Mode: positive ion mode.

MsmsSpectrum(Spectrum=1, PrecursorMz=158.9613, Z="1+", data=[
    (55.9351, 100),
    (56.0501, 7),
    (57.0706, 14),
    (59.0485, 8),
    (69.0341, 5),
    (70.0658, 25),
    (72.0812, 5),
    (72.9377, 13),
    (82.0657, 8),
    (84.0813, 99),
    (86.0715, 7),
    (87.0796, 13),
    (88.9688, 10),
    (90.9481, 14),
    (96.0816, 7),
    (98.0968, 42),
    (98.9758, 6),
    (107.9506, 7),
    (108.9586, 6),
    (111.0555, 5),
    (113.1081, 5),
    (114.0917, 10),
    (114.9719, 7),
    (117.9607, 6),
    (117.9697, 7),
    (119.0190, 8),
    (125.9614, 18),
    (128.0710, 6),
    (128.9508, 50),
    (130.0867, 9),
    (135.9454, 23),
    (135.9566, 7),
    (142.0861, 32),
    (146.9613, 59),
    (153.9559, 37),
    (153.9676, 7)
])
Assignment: Probably not a sample metabolite as such: iron adduct ion, FeC3H5NO3+. Estimated probability 0.96. Eluted at 0.2 min.

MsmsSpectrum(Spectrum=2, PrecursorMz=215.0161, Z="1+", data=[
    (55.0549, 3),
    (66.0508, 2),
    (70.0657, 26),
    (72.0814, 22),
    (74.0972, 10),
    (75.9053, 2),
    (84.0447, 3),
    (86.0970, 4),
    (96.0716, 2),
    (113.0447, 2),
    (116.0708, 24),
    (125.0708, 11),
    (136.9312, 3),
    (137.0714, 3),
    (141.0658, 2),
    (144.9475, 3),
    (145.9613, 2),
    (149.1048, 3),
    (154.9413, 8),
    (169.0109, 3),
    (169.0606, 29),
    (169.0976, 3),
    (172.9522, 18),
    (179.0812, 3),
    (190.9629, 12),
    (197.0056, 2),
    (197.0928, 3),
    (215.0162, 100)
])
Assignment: Likely inorganic or metal-containing ion. A better scan would help confirm this. Estimated probability 0.78. Eluted at 0.3 min.

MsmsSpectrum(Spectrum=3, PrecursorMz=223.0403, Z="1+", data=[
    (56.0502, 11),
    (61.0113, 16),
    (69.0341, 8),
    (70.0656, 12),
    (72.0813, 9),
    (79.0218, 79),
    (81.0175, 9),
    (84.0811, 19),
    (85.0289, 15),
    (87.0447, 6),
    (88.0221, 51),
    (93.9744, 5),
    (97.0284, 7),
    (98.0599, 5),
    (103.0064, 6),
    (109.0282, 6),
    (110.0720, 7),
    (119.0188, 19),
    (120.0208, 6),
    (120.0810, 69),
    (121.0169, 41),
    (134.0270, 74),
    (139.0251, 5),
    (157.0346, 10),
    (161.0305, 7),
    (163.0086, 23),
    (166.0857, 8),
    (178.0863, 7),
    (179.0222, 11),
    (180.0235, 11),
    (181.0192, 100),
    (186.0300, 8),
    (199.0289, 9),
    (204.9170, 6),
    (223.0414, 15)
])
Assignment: Low-mass fragments fit 109.0282 C6H5O2+, 97.0284 C5H5O2+, 87.0447 C4H7O2+, 85.0289 C4H5O2+, 84.0811 C5H10N+, 72.0813 C4H10N+, 70.0656 C4H8N+, 69.0341 C4H5O+. Commonly read as 84.0811 (lysine or pipecolate immonium), though other structures fit. Eluted at 0.3 min.

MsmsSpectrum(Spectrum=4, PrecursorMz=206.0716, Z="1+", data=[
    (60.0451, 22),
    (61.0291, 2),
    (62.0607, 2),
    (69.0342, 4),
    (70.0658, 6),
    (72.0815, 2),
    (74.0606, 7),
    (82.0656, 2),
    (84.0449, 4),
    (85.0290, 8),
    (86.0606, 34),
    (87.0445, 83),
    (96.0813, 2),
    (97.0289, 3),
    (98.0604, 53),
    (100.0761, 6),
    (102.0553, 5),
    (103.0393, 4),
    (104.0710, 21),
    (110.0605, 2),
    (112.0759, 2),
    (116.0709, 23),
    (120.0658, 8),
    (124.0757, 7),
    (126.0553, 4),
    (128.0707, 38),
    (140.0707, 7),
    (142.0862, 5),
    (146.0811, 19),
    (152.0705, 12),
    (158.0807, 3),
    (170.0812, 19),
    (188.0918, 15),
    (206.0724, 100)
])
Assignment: Low-mass fragments fit 146.0811 C6H12NO3+, 142.0862 C7H12NO2+, 128.0707 C6H10NO2+, 85.0290 C4H5O2+, 74.0606 C3H8NO+. Eluted at 0.3 min.

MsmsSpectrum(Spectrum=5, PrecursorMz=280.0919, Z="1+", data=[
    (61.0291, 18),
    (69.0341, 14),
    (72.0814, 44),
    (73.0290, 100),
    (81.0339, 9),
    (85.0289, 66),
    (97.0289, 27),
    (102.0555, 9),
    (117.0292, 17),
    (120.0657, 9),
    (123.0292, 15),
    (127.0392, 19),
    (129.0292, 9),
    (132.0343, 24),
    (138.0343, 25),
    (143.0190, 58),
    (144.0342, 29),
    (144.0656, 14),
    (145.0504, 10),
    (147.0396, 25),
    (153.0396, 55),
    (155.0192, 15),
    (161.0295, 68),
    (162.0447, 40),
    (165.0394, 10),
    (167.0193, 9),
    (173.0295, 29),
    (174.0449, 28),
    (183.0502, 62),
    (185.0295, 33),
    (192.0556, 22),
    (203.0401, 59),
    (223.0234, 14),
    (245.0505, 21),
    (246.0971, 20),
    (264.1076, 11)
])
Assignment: Ion formula C8H20NNaO6P+; adduct and structure open. A better scan would help confirm this. Eluted at 0.3 min.

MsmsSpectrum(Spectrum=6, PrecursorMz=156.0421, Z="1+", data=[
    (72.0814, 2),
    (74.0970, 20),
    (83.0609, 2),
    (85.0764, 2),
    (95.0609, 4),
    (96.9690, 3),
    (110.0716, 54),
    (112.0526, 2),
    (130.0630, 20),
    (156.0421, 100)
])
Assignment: Ion formula C8H7NNaO+; adduct and structure open. Another ion of the same compound would help confirm this. Eluted at 0.3 min.

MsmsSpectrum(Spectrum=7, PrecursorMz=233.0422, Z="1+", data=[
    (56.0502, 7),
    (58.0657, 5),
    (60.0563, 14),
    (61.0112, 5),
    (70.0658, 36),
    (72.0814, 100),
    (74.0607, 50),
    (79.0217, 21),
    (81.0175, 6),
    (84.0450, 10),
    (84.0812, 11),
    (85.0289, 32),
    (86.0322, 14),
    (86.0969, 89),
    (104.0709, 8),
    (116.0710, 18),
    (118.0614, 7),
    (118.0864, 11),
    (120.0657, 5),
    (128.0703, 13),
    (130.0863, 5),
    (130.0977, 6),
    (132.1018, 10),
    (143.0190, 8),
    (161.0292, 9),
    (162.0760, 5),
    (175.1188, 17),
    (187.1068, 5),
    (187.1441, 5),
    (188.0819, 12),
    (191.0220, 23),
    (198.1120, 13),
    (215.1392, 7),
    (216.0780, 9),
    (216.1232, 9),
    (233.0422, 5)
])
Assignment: Low-mass fragments fit 116.0710 C5H10NO2+, 104.0709 C4H10NO2+, 85.0289 C4H5O2+, 84.0812 C5H10N+, 84.0450 C4H6NO+, 74.0607 C3H8NO+, 72.0814 C4H10N+, 70.0658 C4H8N+, 58.0657 C3H8N+. Commonly read as 70.0658 (proline immonium), though other structures fit. Eluted at 0.3 min.

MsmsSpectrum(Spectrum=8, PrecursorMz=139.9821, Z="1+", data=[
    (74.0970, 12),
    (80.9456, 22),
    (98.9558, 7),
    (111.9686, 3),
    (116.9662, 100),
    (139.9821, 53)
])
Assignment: Likely inorganic or metal-containing ion. Estimated probability 0.80. Eluted at 0.2 min.

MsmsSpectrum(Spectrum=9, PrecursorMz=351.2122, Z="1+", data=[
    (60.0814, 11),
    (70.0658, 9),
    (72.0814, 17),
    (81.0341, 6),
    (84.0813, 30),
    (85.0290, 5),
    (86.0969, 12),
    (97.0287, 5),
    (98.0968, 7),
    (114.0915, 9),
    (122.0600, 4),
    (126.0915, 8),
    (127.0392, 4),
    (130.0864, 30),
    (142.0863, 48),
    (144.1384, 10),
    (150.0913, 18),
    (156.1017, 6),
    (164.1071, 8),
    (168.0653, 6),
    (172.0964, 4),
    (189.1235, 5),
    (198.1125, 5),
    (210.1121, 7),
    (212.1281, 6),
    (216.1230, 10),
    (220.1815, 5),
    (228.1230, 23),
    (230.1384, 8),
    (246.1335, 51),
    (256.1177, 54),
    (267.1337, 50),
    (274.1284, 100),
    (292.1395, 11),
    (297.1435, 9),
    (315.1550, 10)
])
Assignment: Precursor loses C3H9N to 292.1395. Low-mass fragments fit 150.0913 C9H12NO+, 144.1384 C8H18NO+, 142.0863 C7H12NO2+, 130.0864 C6H12NO2+, 126.0915 C7H12NO+, 114.0915 C6H12NO+, 98.0968 C6H12N+, 97.0287 C5H5O2+, 86.0969 C5H12N+, 85.0290 C4H5O2+, 84.0813 C5H10N+, 81.0341 C5H5O+, 72.0814 C4H10N+, 70.0658 C4H8N+. Commonly read as 84.0813 (lysine or pipecolate immonium), though other structures fit. Eluted at 0.3 min.

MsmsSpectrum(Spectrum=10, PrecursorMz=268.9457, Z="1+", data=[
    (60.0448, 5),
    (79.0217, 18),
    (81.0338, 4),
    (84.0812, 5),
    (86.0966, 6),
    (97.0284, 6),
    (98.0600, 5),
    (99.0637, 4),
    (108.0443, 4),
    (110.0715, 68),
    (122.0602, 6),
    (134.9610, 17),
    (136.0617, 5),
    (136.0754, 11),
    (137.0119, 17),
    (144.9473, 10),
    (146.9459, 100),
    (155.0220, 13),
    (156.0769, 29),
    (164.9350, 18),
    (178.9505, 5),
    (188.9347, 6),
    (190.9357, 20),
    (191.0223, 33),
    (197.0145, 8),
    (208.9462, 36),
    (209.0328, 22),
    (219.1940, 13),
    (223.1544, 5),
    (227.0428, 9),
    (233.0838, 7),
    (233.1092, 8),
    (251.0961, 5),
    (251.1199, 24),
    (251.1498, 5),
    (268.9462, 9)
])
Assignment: No confident match or formula. Eluted at 0.3 min.

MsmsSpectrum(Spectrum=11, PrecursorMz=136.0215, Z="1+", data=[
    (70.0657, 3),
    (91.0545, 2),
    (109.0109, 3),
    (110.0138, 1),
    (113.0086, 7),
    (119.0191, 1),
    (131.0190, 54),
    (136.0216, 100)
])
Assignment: Ion formula C7H6NS+; adduct and structure open. A better scan would help confirm this. Eluted at 0.2 min.

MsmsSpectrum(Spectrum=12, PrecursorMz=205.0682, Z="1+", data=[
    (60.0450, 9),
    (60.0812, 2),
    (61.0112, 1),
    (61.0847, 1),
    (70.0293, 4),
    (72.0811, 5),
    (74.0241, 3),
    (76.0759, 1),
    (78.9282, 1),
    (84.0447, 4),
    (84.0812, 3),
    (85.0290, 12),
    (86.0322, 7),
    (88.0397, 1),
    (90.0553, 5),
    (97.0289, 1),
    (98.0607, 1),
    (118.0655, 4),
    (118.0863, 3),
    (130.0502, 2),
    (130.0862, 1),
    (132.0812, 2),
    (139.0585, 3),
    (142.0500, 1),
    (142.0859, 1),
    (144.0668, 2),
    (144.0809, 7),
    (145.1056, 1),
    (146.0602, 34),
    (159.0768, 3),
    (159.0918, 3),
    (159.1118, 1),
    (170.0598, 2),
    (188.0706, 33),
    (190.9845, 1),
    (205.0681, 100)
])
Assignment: Ion formula C6H14NaO6+; adduct and structure open. Another ion of the same compound would help confirm this. Eluted at 0.3 min.

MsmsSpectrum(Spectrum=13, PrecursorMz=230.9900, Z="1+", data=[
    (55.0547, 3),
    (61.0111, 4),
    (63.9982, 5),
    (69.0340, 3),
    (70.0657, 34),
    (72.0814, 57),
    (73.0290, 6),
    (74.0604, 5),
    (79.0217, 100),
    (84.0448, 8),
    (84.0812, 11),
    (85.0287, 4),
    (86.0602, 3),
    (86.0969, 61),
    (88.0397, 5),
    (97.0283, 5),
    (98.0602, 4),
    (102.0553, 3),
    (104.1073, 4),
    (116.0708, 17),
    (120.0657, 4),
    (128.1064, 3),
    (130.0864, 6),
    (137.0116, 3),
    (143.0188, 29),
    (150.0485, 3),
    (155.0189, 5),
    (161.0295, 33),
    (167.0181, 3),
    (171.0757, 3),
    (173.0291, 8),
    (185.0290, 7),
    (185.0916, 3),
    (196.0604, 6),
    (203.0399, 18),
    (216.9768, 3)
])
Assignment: Low-mass fragments fit 73.0290 C3H5O2+. Eluted at 0.3 min.

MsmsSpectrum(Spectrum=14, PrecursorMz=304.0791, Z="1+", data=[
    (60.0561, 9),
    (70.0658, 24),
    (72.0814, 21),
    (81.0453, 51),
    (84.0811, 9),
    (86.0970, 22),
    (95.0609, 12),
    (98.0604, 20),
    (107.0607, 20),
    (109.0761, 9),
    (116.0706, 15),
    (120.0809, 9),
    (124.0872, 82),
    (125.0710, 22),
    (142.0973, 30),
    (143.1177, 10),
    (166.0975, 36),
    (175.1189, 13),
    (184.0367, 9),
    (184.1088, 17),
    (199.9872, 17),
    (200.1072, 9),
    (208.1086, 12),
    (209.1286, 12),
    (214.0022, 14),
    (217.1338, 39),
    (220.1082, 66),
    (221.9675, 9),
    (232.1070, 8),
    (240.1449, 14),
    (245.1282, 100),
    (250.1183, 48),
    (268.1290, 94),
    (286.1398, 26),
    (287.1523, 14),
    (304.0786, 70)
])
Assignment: Tentative composition C13H15NNaO6+. Another ion of the same compound would help confirm this. Some main peaks are unassigned, so the spectrum may be mixed. Eluted at 0.3 min.

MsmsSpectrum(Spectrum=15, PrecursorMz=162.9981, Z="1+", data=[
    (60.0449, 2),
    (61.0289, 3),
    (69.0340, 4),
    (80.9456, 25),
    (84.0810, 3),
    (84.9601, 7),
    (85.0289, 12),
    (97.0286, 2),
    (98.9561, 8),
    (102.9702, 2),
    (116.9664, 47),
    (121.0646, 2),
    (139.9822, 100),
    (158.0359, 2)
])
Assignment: Likely inorganic or metal-containing ion. A better scan would help confirm this. Estimated probability 0.78. Eluted at 0.2 min.

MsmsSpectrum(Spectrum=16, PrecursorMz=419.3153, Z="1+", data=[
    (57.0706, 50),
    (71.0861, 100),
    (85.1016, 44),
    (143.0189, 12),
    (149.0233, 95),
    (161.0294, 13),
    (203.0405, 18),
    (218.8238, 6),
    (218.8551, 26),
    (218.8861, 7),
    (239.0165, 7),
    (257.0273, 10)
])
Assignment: Ion C26H43O4+, likely [M+H]+ of C26H42O4; structure open. Likely class: Benzene and substituted derivatives. Estimated probability 0.95. Eluted at 0.2 min.
Chance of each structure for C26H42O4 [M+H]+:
  Diisononyl phthalate, CC(C)CCCCCCOC(=O)c1ccccc1C(=O)OCCCCCCC(C)C, p=0.30
  Bis(3,5,5-trimethylhexyl) phthalate, CC(CCOC(=O)c1ccccc1C(=O)OCCC(C)CC(C)(C)C)CC(C)(C)C, p=0.05
  bis(2,4-dimethylheptyl) benzene-1,2-dicarboxylate, CCCC(C)CC(C)COC(=O)c1ccccc1C(=O)OCC(C)CC(C)CCC, p=0.03
  not listed, p=0.62
Annotated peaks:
  57.0706 = C4H9+
  71.0861 = C5H11+
  85.1016 = C6H13+
  149.0233 = C8H5O3+

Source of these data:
Organisms in the study include: Botrytis cinerea, Bacillus subtilis
Instrument: Q Exactive HF
This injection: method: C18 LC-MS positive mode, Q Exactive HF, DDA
Dataset: Botrytis-Bacillus - Interaction
Accession: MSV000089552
